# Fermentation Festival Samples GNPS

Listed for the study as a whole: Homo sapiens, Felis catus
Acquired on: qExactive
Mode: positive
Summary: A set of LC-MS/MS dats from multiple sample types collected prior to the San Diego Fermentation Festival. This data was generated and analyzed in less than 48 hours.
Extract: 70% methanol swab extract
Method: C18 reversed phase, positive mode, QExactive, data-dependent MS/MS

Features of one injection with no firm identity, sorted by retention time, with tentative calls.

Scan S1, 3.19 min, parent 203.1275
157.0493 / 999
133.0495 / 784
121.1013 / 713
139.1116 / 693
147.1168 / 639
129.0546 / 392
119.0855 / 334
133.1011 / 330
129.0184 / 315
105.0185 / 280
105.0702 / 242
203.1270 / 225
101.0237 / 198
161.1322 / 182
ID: Fragments with one fitting formula: 129.0546 C6H9O3+, 105.0185 C3H5O4+, 101.0237 C4H5O3+.

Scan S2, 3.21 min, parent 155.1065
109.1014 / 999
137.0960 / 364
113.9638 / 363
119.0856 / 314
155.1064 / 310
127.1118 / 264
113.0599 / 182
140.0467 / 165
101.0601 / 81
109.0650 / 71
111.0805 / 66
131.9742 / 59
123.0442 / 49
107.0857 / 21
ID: Fragments with one fitting formula: 127.1118 C8H15O+, 113.0599 C6H9O2+, 111.0805 C7H11O+, 109.1014 C8H13+, 109.0650 C7H9O+, 101.0601 C5H9O2+.

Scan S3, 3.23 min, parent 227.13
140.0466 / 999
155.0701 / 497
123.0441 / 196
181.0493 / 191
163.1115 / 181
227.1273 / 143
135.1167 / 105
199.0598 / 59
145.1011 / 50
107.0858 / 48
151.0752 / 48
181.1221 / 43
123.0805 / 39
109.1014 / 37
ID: Fragments with one fitting formula: 135.1167 C10H15+.

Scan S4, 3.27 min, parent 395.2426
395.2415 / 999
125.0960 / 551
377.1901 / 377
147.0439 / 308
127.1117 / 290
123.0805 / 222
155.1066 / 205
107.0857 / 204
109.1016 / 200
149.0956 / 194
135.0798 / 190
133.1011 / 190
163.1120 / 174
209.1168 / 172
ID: Fragments with one fitting formula: 163.1120 C11H15O+, 155.1066 C9H15O2+, 133.1011 C10H13+, 123.0805 C8H11O+, 109.1016 C8H13+, 107.0857 C8H11+.

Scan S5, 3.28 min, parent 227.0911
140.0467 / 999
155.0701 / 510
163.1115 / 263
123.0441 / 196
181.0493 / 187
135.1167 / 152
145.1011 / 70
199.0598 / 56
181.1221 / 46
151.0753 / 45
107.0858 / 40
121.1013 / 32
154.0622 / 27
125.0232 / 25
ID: Fragments with one fitting formula: 123.0441 C7H7O2+.

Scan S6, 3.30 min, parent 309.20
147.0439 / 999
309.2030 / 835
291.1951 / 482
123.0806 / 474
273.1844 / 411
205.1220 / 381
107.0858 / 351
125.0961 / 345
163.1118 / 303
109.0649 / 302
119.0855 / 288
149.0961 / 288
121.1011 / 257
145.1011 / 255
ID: Fragments with one fitting formula: 163.1118 C11H15O+, 149.0961 C10H13O+, 145.1011 C11H13+, 125.0961 C8H13O+, 123.0806 C8H11O+, 121.1011 C9H13+, 119.0855 C9H11+, 109.0649 C7H9O+, 107.0858 C8H11+.

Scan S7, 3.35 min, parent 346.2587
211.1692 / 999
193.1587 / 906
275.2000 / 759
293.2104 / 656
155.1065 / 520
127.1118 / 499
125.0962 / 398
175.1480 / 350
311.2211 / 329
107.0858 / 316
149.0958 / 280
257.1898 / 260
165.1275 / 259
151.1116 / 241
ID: Fragments with one fitting formula: 127.1118 C8H15O+, 125.0962 C8H13O+, 107.0858 C8H11+.

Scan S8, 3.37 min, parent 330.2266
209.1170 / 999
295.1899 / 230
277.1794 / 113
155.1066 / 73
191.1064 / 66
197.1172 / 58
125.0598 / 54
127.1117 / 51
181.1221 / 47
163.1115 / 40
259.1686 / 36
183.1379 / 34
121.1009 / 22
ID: Fragments with one fitting formula: 125.0598 C7H9O2+.

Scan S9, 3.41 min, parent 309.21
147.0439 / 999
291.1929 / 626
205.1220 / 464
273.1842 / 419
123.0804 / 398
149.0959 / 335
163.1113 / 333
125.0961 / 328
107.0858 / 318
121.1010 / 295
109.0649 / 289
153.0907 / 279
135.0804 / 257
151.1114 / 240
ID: Fragments with one fitting formula: 121.1010 C9H13+, 109.0649 C7H9O+, 107.0858 C8H11+.

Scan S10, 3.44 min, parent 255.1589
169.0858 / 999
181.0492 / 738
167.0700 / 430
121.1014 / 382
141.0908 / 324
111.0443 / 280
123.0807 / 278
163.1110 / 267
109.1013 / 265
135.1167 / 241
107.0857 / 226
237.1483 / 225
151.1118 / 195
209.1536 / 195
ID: Fragments with one fitting formula: 151.1118 C10H15O+, 135.1167 C10H15+, 123.0807 C8H11O+, 121.1014 C9H13+, 111.0443 C6H7O2+, 109.1013 C8H13+, 107.0857 C8H11+.

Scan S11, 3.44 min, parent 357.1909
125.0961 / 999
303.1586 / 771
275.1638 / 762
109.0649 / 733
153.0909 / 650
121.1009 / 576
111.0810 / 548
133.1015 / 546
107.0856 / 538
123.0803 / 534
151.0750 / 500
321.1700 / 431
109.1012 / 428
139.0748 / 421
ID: Fragments with one fitting formula: 133.1015 C10H13+, 125.0961 C8H13O+, 121.1009 C9H13+, 111.0810 C7H11O+, 109.1012 C8H13+, 109.0649 C7H9O+, 107.0856 C8H11+.

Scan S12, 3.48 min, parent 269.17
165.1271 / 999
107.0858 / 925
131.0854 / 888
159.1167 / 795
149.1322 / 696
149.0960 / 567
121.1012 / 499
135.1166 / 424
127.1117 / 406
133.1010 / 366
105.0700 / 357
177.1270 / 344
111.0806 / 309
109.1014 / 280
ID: Fragments with one fitting formula: 133.1010 C10H13+, 127.1117 C8H15O+, 121.1012 C9H13+, 111.0806 C7H11O+, 109.1014 C8H13+, 107.0858 C8H11+, 105.0700 C8H9+.

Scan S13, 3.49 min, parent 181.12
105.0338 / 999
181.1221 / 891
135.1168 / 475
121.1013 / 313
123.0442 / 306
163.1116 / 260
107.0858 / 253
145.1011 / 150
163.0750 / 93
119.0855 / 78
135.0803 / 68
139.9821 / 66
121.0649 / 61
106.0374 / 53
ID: Fragments with one fitting formula: 121.0649 C8H9O+, 107.0858 C8H11+.

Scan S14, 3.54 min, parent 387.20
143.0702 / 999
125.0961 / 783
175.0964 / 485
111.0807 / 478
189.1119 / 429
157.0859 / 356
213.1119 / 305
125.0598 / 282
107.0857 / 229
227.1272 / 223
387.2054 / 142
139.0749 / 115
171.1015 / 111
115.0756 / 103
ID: Fragments with one fitting formula: 157.0859 C8H13O3+, 125.0961 C8H13O+, 125.0598 C7H9O2+, 115.0756 C6H11O2+, 111.0807 C7H11O+, 107.0857 C8H11+.

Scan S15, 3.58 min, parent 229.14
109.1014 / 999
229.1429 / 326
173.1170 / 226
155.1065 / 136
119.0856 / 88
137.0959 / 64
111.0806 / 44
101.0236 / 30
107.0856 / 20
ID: Unknown.

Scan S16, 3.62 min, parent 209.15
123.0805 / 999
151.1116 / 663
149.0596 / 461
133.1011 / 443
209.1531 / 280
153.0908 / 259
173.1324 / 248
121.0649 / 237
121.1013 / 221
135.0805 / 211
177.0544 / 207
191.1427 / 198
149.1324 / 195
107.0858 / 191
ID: Unassigned.

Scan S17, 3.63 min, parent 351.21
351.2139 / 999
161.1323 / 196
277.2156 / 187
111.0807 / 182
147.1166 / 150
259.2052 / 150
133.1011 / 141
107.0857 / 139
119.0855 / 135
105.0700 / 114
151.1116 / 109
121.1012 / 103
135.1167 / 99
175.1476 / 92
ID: Fragments with one fitting formula: 161.1323 C12H17+, 147.1166 C11H15+, 135.1167 C10H15+, 133.1011 C10H13+, 121.1012 C9H13+, 119.0855 C9H11+, 111.0807 C7H11O+, 107.0857 C8H11+, 105.0700 C8H9+.

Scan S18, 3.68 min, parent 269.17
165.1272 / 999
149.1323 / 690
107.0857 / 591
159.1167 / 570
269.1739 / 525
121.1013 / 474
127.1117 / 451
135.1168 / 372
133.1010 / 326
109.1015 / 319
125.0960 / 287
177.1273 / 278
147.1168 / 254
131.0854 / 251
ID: Fragments with one fitting formula: 149.1323 C11H17+, 147.1168 C11H15+, 135.1168 C10H15+, 121.1013 C9H13+, 109.1015 C8H13+, 107.0857 C8H11+.

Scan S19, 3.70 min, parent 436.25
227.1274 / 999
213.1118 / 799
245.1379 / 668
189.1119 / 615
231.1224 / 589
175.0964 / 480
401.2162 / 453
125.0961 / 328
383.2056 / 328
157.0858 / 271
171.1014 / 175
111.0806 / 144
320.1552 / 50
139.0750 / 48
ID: Fragments with one fitting formula: 125.0961 C8H13O+, 111.0806 C7H11O+.

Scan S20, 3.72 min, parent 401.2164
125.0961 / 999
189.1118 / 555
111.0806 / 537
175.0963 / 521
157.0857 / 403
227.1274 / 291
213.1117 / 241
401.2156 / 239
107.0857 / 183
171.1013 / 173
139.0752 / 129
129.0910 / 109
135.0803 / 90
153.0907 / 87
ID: Fragments with one fitting formula: 125.0961 C8H13O+, 111.0806 C7H11O+, 107.0857 C8H11+.

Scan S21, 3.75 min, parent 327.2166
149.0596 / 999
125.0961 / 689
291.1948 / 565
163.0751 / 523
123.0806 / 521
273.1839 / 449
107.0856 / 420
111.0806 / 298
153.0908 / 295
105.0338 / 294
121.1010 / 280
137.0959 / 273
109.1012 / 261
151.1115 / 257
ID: Fragments with one fitting formula: 125.0961 C8H13O+, 123.0806 C8H11O+, 121.1010 C9H13+, 111.0806 C7H11O+, 109.1012 C8H13+, 107.0856 C8H11+.

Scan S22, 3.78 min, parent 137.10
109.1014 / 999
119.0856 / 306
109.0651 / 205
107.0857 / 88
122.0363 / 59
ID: Unassigned.

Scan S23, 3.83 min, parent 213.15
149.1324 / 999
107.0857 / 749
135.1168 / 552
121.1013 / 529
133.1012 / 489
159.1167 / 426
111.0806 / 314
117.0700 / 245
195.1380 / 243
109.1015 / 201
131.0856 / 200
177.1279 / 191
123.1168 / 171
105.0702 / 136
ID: Fragments with one fitting formula: 159.1167 C12H15+, 149.1324 C11H17+, 135.1168 C10H15+, 123.1168 C9H15+, 121.1013 C9H13+, 111.0806 C7H11O+, 109.1015 C8H13+, 107.0857 C8H11+.

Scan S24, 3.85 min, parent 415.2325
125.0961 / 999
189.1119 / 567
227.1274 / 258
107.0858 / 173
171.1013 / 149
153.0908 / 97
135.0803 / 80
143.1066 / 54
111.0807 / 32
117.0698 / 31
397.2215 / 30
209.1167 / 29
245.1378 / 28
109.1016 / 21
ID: Fragments with one fitting formula: 125.0961 C8H13O+, 107.0858 C8H11+.

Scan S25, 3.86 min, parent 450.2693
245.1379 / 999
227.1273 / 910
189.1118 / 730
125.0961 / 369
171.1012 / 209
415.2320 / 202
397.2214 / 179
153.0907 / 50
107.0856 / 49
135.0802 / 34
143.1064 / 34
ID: Fragments with one fitting formula: 125.0961 C8H13O+.

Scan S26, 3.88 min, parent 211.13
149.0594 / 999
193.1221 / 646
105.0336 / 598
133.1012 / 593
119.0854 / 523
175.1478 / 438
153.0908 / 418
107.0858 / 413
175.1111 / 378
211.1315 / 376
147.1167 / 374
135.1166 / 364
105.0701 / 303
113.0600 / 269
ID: No confident match or formula.

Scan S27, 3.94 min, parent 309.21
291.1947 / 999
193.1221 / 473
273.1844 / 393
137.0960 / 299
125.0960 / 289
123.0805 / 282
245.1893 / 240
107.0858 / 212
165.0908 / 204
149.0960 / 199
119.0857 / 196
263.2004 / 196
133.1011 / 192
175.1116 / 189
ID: Fragments with one fitting formula: 133.1011 C10H13+, 119.0857 C9H11+, 107.0858 C8H11+.

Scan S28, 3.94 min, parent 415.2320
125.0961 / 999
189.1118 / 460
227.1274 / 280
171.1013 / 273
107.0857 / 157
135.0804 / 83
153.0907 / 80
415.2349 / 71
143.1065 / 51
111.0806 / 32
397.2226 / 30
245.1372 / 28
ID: Fragments with one fitting formula: 135.0804 C9H11O+, 125.0961 C8H13O+, 107.0857 C8H11+.

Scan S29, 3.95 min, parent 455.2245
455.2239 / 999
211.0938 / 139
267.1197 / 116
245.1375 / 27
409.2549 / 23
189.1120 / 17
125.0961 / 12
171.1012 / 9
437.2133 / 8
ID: Fragments with one fitting formula: 125.0961 C8H13O+.
